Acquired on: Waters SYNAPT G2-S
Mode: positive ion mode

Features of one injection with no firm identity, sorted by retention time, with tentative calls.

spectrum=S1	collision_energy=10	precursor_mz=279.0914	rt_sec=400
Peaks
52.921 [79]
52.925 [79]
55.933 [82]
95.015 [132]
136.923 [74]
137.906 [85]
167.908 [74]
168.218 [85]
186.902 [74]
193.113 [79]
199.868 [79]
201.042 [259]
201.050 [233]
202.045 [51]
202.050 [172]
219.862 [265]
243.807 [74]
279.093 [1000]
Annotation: Ion formula C18H16OP+; adduct and structure open. A better scan would help confirm this. Much of the strong signal is not assigned to this ion.

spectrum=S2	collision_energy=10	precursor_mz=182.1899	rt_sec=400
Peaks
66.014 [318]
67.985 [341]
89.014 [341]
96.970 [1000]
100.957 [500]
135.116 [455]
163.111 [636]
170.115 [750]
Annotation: Tentative composition C12H24N+. A better scan would help confirm this. Much of the strong signal is not assigned to this ion.

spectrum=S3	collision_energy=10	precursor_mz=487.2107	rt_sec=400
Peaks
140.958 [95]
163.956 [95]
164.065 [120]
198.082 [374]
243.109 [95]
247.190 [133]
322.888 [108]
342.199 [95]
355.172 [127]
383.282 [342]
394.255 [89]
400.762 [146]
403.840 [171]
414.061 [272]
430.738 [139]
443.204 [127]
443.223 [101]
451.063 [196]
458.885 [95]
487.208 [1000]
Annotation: Precursor loses CO2 to 443.223, C5H8O4 to 355.172.

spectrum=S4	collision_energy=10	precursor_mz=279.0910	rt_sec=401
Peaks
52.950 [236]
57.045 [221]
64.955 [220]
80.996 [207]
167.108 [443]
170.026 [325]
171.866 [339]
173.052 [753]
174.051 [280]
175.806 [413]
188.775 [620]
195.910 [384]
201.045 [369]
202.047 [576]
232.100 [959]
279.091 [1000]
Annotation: Precursor loses C6H6 to 201.045.

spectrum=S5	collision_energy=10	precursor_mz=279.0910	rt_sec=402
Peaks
80.097 [126]
151.921 [126]
201.045 [697] (C12H10OP+)
239.006 [252]
240.883 [118]
279.092 [1000] (C18H16OP+ precursor)
Annotation: Tentatively Triphenylphosphine oxide, O=P(c1ccccc1)(c1ccccc1)c1ccccc1 or a related isomer (C18H15OP, [M+H]+). Likely class: Benzene and substituted derivatives.
Possible structures for C18H15OP [M+H]+ (probability): Triphenylphosphine oxide, O=P(c1ccccc1)(c1ccccc1)c1ccccc1, p=49%; not listed, p=51%

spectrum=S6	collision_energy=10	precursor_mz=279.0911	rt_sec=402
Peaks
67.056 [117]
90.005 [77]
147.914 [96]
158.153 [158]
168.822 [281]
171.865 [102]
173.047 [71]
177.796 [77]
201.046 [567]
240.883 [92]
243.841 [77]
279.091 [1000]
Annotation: [M+H]+ of C18H15OP; best candidate, uncertain: Triphenylphosphine oxide, O=P(c1ccccc1)(c1ccccc1)c1ccccc1.

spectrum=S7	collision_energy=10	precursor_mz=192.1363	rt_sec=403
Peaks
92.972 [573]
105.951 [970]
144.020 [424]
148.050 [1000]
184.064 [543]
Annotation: Tentative composition C12H18NO+. A better scan would help confirm this. Much of the strong signal is not assigned to this ion.

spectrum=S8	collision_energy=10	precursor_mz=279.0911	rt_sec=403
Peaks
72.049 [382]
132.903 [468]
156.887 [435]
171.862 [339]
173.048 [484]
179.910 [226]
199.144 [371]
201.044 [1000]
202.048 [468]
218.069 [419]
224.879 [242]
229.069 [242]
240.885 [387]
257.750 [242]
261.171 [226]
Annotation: Ion formula C18H16OP+; adduct and structure open. Much of the strong signal is not assigned to this ion.

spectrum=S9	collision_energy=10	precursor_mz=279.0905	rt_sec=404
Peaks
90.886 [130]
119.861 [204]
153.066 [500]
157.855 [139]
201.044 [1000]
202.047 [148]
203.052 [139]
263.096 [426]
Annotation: Ion formula C18H16OP+; adduct and structure open. Much of the strong signal is not assigned to this ion.

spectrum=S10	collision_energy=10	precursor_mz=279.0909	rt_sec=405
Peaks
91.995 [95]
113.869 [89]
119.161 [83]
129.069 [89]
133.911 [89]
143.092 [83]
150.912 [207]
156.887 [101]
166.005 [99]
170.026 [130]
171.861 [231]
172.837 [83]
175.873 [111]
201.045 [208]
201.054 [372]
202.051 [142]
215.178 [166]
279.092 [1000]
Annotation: Precursor loses C6H6 to 201.045.

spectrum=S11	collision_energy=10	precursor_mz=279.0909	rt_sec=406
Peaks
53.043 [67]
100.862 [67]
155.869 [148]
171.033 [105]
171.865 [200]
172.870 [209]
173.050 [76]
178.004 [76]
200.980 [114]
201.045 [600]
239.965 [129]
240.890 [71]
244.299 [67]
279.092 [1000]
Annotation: [M+H]+ of C18H15OP; best candidate, uncertain: Triphenylphosphine oxide, O=P(c1ccccc1)(c1ccccc1)c1ccccc1.

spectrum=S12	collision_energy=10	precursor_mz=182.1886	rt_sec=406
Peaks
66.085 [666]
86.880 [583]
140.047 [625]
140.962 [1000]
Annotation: Tentative composition C12H24N+.

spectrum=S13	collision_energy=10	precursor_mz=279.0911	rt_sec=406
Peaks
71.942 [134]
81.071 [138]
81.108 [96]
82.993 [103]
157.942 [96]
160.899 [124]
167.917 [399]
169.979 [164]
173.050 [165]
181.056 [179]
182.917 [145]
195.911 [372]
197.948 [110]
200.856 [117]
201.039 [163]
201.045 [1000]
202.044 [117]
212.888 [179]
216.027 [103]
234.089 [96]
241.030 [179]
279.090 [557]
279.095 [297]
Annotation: [M+H]+ of C18H15OP; best candidate, uncertain: Triphenylphosphine oxide, O=P(c1ccccc1)(c1ccccc1)c1ccccc1.

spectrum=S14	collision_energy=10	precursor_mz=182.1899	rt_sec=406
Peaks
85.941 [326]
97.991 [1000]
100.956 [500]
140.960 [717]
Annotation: Tentative composition C12H24N+. A better scan would help confirm this. Much of the strong signal is not assigned to this ion.

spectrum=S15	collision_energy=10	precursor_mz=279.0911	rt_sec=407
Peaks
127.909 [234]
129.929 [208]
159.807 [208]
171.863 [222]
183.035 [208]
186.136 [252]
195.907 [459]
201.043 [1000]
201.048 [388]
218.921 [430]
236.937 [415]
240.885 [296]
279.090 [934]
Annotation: Ion formula C18H16OP+; adduct and structure open. Much of the strong signal is not assigned to this ion.

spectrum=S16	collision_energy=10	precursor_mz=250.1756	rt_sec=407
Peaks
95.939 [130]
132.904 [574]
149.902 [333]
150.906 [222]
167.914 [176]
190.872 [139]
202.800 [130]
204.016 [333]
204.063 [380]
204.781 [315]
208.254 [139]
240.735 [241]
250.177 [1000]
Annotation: Tentative composition C13H25NNaO2+. Another ion of the same compound would help confirm this. Much of the strong signal is not assigned to this ion.
